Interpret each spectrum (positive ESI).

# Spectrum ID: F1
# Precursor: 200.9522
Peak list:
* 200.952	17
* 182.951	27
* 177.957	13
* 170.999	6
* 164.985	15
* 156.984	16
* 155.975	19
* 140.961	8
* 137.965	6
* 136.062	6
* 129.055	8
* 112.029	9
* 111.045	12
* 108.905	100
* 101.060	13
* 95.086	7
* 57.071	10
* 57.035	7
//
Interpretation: No confident formula. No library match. Elutes at 0.2 min.

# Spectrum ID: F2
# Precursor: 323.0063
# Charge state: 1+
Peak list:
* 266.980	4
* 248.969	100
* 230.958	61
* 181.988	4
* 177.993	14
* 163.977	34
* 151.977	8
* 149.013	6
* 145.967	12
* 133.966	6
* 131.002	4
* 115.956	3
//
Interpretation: Likely inorganic or metal-containing ion. Elutes at 0.8 min.

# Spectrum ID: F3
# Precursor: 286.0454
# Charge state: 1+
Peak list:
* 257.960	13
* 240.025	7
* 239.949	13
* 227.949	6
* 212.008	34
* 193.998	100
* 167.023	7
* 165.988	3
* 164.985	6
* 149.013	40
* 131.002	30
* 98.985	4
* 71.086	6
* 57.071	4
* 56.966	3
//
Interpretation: Likely metal adduct ion. Elutes at 0.8 min.

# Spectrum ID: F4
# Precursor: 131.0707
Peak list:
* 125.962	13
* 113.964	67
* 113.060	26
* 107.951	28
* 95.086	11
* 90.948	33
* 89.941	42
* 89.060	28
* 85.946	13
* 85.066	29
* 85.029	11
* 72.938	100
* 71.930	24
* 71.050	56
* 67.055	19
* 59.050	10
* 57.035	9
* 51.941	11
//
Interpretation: C6H11O3+; most likely C6H10O3 as [M+H]+. No structure assigned. Much of the strong signal is not assigned to this ion. Elutes at 1.3 min.

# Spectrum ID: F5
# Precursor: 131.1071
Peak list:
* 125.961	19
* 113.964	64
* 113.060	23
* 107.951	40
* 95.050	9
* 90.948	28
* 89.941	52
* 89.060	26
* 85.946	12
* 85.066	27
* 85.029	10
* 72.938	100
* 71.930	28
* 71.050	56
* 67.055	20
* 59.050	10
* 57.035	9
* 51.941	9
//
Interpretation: C7H15O2+; most likely C7H14O2 as [M+H]+. No structure assigned. Much of the strong signal is not assigned to this ion. Elutes at 1.5 min.

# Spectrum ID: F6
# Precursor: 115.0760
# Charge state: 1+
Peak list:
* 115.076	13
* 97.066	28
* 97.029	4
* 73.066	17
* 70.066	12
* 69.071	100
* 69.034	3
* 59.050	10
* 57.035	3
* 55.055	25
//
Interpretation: Mass differences fit H2O to 97.066, C2H2O to 73.066, CH2O2 to 69.071, C2H4O2 to 55.055. Small ions: 97.066 C6H9O+, 73.066 C4H9O+, 70.066 C4H8N+, 69.071 C5H9+, 59.050 C3H7O+, 55.055 C4H7+. No confident formula. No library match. Elutes at 4.3 min.

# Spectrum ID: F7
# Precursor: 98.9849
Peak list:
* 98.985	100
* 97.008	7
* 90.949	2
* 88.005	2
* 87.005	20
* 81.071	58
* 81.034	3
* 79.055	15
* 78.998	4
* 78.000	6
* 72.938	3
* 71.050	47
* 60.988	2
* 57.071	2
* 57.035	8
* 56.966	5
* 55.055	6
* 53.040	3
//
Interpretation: No confident formula. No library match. Elutes at 5.1 min.

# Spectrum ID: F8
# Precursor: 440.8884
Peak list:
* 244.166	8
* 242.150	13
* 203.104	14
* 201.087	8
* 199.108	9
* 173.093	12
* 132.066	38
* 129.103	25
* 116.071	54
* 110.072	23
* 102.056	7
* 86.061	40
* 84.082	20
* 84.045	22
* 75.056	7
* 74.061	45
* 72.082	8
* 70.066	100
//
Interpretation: Small ions: 173.093 C7H13N2O3+, 132.066 C5H10NO3+, 129.103 C6H13N2O+, 116.071 C5H10NO2+, 110.072 C5H8N3+, 102.056 C4H8NO2+, 86.061 C4H8NO+, 84.082 C5H10N+, 84.045 C4H6NO+, 75.056 C2H7N2O+, 74.061 C3H8NO+, 72.082 C4H10N+, 70.066 C4H8N+. Often a marker: 110.072 (histidine immonium), 84.082 (lysine or pipecolate immonium), 84.045 (glutamate or glutamine fragment); isomers are possible. No confident formula. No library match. Elutes at 6.8 min.

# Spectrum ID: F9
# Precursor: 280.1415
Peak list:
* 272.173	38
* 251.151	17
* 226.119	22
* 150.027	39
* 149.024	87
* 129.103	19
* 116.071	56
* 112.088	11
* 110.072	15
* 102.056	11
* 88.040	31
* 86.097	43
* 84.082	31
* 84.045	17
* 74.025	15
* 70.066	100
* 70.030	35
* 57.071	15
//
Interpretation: Small ions: 129.103 C6H13N2O+, 116.071 C5H10NO2+, 112.088 C5H10N3+, 110.072 C5H8N3+, 102.056 C4H8NO2+, 88.040 C3H6NO2+, 86.097 C5H12N+, 84.082 C5H10N+, 84.045 C4H6NO+, 74.025 C2H4NO2+, 70.066 C4H8N+, 70.030 C3H4NO+, 57.071 C4H9+. Often a marker: 110.072 (histidine immonium), 86.097 (leucine or isoleucine immonium), 84.082 (lysine or pipecolate immonium); isomers are possible. Formula candidates: C12H18N5O3+, score 0.35. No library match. Elutes at 6.9 min.

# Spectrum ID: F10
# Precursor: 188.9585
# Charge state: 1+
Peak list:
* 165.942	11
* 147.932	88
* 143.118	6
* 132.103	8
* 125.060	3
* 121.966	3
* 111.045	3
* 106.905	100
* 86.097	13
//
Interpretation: Likely inorganic or metal-containing ion. Elutes at 7.0 min.

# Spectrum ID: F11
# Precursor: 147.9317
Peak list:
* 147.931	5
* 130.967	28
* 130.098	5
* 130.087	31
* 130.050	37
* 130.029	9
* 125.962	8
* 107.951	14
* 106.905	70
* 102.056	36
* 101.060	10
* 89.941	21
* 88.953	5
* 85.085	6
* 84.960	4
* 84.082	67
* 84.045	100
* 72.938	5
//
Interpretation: No confident formula. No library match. Elutes at 7.0 min.

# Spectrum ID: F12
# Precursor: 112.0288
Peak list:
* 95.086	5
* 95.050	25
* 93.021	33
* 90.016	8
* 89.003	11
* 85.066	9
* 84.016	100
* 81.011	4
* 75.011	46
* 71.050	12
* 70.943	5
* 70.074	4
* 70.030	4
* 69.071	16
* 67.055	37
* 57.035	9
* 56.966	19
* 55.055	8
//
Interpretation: No confident formula. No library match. Elutes at 7.0 min.

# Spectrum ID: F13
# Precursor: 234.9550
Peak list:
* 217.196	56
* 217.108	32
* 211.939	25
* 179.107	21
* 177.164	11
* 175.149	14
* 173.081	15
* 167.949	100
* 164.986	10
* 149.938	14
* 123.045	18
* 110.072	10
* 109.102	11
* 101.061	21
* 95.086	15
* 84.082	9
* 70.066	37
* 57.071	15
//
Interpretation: Probably not a sample metabolite as such: iron adduct ion, FeC6H6NO4Na+. Elutes at 7.1 min.

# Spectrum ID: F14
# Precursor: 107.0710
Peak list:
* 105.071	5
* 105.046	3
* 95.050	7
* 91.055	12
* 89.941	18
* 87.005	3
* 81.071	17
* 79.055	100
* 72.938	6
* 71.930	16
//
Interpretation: Tentative composition C4H11O3+. This spectrum alone may not be enough to confirm it. Much of the strong signal is not assigned to this ion. Elutes at 7.2 min.

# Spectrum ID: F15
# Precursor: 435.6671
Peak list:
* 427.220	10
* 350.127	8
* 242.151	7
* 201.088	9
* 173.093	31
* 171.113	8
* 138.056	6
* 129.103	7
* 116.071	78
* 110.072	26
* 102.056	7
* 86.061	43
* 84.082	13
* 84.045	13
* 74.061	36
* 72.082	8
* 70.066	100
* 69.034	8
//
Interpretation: Small ions: 173.093 C7H13N2O3+, 138.056 C7H8NO2+, 116.071 C5H10NO2+, 110.072 C5H8N3+, 102.056 C4H8NO2+, 86.061 C4H8NO+, 84.082 C5H10N+, 84.045 C4H6NO+, 74.061 C3H8NO+, 72.082 C4H10N+, 70.066 C4H8N+, 69.034 C4H5O+. Often a marker: 110.072 (histidine immonium), 70.066 (proline immonium); isomers are possible. No confident formula. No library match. Elutes at 7.4 min.

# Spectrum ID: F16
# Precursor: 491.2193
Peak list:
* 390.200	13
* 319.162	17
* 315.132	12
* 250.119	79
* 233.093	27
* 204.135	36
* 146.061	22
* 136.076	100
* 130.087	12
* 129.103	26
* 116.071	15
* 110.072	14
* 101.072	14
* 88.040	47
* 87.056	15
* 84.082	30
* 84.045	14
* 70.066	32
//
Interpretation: Small ions: 130.087 C6H12NO2+, 116.071 C5H10NO2+, 110.072 C5H8N3+, 101.072 C4H9N2O+, 88.040 C3H6NO2+, 87.056 C3H7N2O+, 84.082 C5H10N+, 84.045 C4H6NO+, 70.066 C4H8N+. Often a marker: 84.082 (lysine or pipecolate immonium), 70.066 (proline immonium); isomers are possible. No confident formula. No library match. Elutes at 7.5 min.

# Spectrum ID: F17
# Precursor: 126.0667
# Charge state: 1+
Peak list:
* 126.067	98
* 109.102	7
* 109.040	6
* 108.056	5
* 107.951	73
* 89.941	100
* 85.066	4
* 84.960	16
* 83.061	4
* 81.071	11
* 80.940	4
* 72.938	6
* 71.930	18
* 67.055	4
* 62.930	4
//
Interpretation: Tentative composition C5H8N3O+. Much of the strong signal is not assigned to this ion. Elutes at 7.5 min.

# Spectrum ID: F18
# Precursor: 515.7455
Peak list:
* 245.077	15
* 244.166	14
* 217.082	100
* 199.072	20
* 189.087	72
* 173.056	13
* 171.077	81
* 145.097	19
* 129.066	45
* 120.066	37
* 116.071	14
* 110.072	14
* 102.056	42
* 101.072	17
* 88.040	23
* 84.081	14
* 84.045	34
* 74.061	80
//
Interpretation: Small ions: 173.056 C6H9N2O4+, 171.077 C7H11N2O3+, 145.097 C6H13N2O2+, 129.066 C5H9N2O2+, 120.066 C4H10NO3+, 116.071 C5H10NO2+, 110.072 C5H8N3+, 102.056 C4H8NO2+, 101.072 C4H9N2O+, 88.040 C3H6NO2+, 84.081 C5H10N+, 84.045 C4H6NO+, 74.061 C3H8NO+. Often a marker: 84.045 (glutamate or glutamine fragment); isomers are possible. No confident formula. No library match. Elutes at 7.5 min.

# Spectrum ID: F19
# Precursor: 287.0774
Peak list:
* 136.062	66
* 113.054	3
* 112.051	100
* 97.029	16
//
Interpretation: Small ions: 112.051 C4H6N3O+, 97.029 C5H5O2+. No confident formula. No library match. Elutes at 7.5 min.

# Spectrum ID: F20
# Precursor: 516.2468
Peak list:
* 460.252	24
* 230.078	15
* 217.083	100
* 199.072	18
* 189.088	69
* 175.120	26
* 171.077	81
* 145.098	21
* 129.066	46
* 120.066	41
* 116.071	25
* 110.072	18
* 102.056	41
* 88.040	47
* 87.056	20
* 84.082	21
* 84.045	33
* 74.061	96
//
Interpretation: Tentative composition C25H34N5O7+. Elutes at 7.6 min.
Assigned peaks: 74.061 C3H8NO+; 84.045 C4H6NO+; 84.082 C5H10N+; 87.056 C3H7N2O+; 88.040 C3H6NO2+; 102.056 C4H8NO2+; 110.072 C5H8N3+; 116.071 C5H10NO2+; 120.066 C4H10NO3+; 129.066 C5H9N2O2+; 145.098 C6H13N2O2+; 171.077 C7H11N2O3+; 175.120 C6H15N4O2+; 189.088 C7H13N2O4+; 199.072 C8H11N2O4+; 217.083 C8H13N2O5+; 230.078 C8H12N3O5+

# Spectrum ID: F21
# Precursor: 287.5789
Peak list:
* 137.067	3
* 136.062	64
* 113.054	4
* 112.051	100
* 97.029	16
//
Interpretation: No confident formula. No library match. Elutes at 7.6 min.

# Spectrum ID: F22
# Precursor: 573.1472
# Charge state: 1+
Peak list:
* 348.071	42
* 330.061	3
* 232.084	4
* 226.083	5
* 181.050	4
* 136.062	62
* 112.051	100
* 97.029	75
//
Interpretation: [M+H]+ of C19H25N8O11P; a weak lead is Nc1ccn(C2OC(CO)C(O)C2OP(=O)(O)OCC2OC(n3cnc4c(N)ncnc43)C(O)C2O)c(=O)n1 or something close to it. Likely class: Pyrimidine nucleotides. Elutes at 7.6 min.
Candidates for C19H25N8O11P [M+H]+, with the chance of each: Nc1ccn(C2OC(COP(=O)(O)OC3C(CO)OC(n4cnc5c(N)ncnc54)C3O)C(O)C2O)c(=O)n1 30%; Nc1ccn(C2OC(CO)C(O)C2OP(=O)(O)OCC2OC(n3cnc4c(N)ncnc43)C(O)C2O)c(=O)n1 14%; CpA, Nc1ccn(C2OC(CO)C(OP(=O)(O)OCC3OC(n4cnc5c(N)ncnc54)C(O)C3O)C2O)c(=O)n1 12%; Nc1ccn(C2OC(COP(=O)(O)OC3C(O)C(CO)OC3n3cnc4c(N)ncnc43)C(O)C2O)c(=O)n1 7%; other 37%
Assigned peaks: 97.029 C5H5O2+; 112.051 C4H6N3O+

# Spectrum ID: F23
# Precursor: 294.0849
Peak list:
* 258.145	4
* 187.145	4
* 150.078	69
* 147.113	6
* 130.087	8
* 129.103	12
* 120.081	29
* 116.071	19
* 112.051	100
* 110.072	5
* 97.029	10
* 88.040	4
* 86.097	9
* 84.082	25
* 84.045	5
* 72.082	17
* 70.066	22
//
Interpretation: Small ions: 147.113 C6H15N2O2+, 120.081 C8H10N+, 116.071 C5H10NO2+, 112.051 C4H6N3O+, 97.029 C5H5O2+, 86.097 C5H12N+, 84.082 C5H10N+, 72.082 C4H10N+, 70.066 C4H8N+. Often a marker: 120.081 (phenylalanine immonium), 84.082 (lysine or pipecolate immonium), 70.066 (proline immonium); isomers are possible. No confident formula. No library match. Elutes at 7.6 min.

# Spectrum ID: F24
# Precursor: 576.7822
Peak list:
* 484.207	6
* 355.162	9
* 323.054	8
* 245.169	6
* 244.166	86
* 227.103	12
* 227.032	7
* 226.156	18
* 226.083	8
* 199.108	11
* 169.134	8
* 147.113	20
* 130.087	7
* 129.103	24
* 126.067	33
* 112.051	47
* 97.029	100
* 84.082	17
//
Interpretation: Small ions: 147.113 C6H15N2O2+, 126.067 C5H8N3O+, 112.051 C4H6N3O+, 97.029 C5H5O2+, 84.082 C5H10N+. Often a marker: 84.082 (lysine or pipecolate immonium); isomers are possible. No confident formula. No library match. Elutes at 7.6 min.

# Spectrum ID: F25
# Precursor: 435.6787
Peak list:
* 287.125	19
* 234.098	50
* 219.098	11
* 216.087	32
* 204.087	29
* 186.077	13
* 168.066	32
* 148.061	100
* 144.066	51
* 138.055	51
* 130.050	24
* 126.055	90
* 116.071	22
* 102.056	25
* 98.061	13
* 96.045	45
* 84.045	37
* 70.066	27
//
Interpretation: Small ions: 144.066 C6H10NO3+, 130.050 C5H8NO3+, 116.071 C5H10NO2+, 102.056 C4H8NO2+, 98.061 C5H8NO+, 96.045 C5H6NO+, 84.045 C4H6NO+, 70.066 C4H8N+. Often a marker: 84.045 (glutamate or glutamine fragment), 70.066 (proline immonium); isomers are possible. No confident formula. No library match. Elutes at 7.6 min.

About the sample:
Source: Mus musculus
MS platform: Q-Exactive
Study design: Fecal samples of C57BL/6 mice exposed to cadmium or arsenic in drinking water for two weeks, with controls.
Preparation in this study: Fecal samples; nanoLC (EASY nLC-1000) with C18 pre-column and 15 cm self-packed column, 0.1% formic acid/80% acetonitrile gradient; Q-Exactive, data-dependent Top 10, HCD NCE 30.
Method: nanoLC Q-Exactive positive DDA
Strain: C57BL/6
Material: feces
Medium: drinking water
Time: 2 weeks exposure
Data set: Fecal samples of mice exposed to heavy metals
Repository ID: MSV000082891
